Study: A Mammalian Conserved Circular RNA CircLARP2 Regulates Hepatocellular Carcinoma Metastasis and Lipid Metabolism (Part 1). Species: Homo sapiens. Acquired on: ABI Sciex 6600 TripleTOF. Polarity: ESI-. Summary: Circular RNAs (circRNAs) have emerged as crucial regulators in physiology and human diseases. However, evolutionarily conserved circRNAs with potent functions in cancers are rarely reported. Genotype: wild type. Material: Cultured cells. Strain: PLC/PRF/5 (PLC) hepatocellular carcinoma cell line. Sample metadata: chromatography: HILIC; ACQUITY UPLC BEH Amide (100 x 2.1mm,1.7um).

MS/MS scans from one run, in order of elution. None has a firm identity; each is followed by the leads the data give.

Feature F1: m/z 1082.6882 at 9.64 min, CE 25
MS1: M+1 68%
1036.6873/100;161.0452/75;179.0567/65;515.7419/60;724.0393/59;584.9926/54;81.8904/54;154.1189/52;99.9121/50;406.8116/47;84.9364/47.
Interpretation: Ion formula probably C54H100NO20-. Some main peaks are unassigned, so the spectrum may be mixed.

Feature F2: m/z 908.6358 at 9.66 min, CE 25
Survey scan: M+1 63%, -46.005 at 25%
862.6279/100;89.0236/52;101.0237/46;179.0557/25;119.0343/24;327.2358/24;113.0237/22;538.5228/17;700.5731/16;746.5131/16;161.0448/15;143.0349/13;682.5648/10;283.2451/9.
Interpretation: Ion formula C47H90NO15-; adduct and structure open.

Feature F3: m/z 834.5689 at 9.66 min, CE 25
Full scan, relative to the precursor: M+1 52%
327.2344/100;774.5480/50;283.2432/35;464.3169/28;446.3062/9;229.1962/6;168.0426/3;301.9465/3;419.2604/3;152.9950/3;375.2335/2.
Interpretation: Probably PC O-38:7, C46H80NO7P, as [M+HCOO]-.
Peak formulas, by exact mass: 229.1962 C17H25- | 283.2432 C21H31- | 327.2344 C22H31O2- | 446.3062 C23H45NO5P- | 464.3169 C23H47NO6P- | 774.5480 C45H77NO7P- (C2H4O2 lost)

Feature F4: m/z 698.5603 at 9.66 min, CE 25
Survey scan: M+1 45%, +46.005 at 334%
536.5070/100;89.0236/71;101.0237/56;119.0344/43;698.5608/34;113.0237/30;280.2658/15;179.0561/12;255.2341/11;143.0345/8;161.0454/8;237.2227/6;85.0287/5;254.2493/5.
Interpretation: C40H76NO8-; most likely C40H77NO8 as [M-H]-. No structure assigned.

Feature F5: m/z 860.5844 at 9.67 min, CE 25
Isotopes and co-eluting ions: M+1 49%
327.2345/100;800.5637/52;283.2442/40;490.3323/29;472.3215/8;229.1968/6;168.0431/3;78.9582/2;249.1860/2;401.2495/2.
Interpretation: A weak lead: PC O-40:8, C48H82NO7P, [M+HCOO]-.
Peak formulas, by exact mass: 229.1968 C17H25- | 283.2442 C21H31- | 327.2345 C22H31O2- | 472.3215 C25H47NO5P- | 490.3323 C25H49NO6P- | 800.5637 C47H79NO7P- (C2H4O2 lost)

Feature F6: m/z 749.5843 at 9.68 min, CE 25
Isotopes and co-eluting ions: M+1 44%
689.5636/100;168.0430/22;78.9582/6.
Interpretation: C40H82N2O8P-; most likely C39H81N2O6P as [M+HCOO]-. No structure assigned.
Peak formulas, by exact mass: 168.0430 C4H11NO4P- | 689.5636 C38H78N2O6P- (C2H4O2 lost)

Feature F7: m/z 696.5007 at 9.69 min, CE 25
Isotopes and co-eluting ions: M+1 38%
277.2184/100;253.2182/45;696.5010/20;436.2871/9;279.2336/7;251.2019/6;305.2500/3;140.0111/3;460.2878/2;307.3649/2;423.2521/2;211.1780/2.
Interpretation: C39H71NO7P-; most likely C39H72NO7P as [M-H]-. No structure assigned. Likely class: Glycerophospholipids.
Peak formulas, by exact mass: 251.2019 C16H27O2- | 253.2182 C16H29O2- | 277.2184 C18H29O2- | 279.2336 C18H31O2- | 696.5010 C39H71NO7P- precursor

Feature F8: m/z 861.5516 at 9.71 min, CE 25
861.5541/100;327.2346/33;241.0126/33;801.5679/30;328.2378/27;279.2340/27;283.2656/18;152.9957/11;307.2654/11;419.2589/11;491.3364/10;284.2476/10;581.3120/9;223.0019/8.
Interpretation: C45H82O13P-; most likely C45H83O13P as [M-H]-. No structure assigned. This scan alone may not settle the call. The spectrum may be mixed.
Peak formulas, by exact mass: 152.9957 C3H6O5P- | 223.0019 C6H8O7P- | 241.0126 C6H10O8P- | 279.2340 C18H31O2- | 283.2656 C18H35O2- | 307.2654 C20H35O2- | 327.2346 C22H31O2- | 419.2589 C21H40O6P- | 581.3120 C27H50O11P- | 861.5541 C45H82O13P- precursor

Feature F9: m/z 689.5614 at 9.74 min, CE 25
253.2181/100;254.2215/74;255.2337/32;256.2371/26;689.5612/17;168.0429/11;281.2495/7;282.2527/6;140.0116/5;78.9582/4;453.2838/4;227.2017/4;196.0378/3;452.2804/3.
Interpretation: Ion formula probably C38H78N2O6P-. This ion alone may not settle the call. The spectrum may be mixed.
Peak formulas, by exact mass: 140.0116 C2H7NO4P- | 168.0429 C4H11NO4P- | 253.2181 C16H29O2- | 255.2337 C16H31O2- | 281.2495 C18H33O2- | 689.5612 C38H78N2O6P- precursor

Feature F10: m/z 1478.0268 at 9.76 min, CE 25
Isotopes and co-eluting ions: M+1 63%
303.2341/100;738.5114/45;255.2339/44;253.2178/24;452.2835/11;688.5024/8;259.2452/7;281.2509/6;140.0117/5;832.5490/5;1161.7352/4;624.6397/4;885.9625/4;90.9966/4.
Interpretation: Ion formula probably C82H147N2O16P2-. This ion alone may not settle the call.
Peak formulas, by exact mass: 140.0117 C2H7NO4P- | 253.2178 C16H29O2- | 255.2339 C16H31O2- | 303.2341 C20H31O2-

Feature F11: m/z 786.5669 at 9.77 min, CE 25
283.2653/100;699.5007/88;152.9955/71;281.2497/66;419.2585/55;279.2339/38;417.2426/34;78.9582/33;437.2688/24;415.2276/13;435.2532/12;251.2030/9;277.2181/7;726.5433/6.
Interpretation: C43H81NO9P-; most likely C43H82NO9P as [M-H]-. No structure assigned. The spectrum may be mixed.
Peak formulas, by exact mass: 152.9955 C3H6O5P- | 251.2030 C16H27O2- | 277.2181 C18H29O2- | 279.2339 C18H31O2- | 281.2497 C18H33O2- | 283.2653 C18H35O2- | 415.2276 C21H36O6P- | 417.2426 C21H38O6P- | 419.2585 C21H40O6P- | 435.2532 C21H40O7P- | 437.2688 C21H42O7P- | 699.5007 C39H72O8P- (C4H9NO lost)

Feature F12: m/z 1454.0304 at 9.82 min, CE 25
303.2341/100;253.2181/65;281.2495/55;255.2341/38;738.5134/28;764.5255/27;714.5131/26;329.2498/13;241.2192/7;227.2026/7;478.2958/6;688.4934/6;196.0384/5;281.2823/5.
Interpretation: Ion formula probably C80H147N2O16P2-. Likely class: Glycerophospholipids. This ion alone may not settle the call.
Peak formulas, by exact mass: 196.0384 C5H11NO5P- | 227.2026 C14H27O2- | 253.2181 C16H29O2- | 255.2341 C16H31O2- | 281.2495 C18H33O2- | 303.2341 C20H31O2- | 478.2958 C23H45NO7P-

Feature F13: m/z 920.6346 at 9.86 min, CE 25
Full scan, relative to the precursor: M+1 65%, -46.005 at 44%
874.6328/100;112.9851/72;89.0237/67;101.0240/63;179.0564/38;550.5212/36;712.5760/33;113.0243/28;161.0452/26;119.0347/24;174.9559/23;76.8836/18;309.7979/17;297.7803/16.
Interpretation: Ion formula C48H90NO15-; adduct and structure open.
Peak formulas, by exact mass: 89.0237 C3H5O3- | 101.0240 C4H5O3- | 113.0243 C5H5O3- | 119.0347 C4H7O4- | 161.0452 C6H9O5- | 179.0564 C6H11O6- | 550.5212 C35H68NO3- | 712.5760 C41H78NO8-

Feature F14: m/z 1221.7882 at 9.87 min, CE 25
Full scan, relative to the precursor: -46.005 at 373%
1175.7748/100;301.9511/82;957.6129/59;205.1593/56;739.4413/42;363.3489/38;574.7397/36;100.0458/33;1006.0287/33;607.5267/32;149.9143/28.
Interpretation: Ion formula probably C74H109O14-. Some main peaks are unassigned, so the spectrum may be mixed.

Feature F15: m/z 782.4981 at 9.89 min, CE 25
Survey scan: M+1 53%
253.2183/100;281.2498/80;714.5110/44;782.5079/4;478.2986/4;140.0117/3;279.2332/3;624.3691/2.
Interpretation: Probably PE 34:2, C39H74NO8P, as [M-H+HCOONa]-. This ion alone may not settle the call.
Peak formulas, by exact mass: 253.2183 C16H29O2- | 281.2498 C18H33O2- | 714.5110 C39H73NO8P- (CHNaO2 lost)
